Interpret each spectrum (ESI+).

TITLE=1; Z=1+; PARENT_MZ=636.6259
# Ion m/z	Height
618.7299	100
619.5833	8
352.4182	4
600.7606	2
Composition C41H82NO3+; not identified further. A better scan would help confirm this. Much of the strong signal is not assigned to this ion. Eluted at 65.4 min.

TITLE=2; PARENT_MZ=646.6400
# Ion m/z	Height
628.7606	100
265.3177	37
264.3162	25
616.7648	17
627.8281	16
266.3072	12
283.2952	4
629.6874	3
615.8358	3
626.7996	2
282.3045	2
Likely inorganic or metal-containing ion. Confidence 0.80. Eluted at 65.4 min.

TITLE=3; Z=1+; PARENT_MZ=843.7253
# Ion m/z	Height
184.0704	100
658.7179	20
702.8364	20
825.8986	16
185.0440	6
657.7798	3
Best ion formula, uncertain: C49H100N2O6P+. Eluted at 65.3 min.

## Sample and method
Sample origin: Homo sapiens
Acquired on: LTQ Orbitrap Velos
Material: primary human airway epithelial cells
Time: 24 h
Treatment: icMERS-CoV infection
Method: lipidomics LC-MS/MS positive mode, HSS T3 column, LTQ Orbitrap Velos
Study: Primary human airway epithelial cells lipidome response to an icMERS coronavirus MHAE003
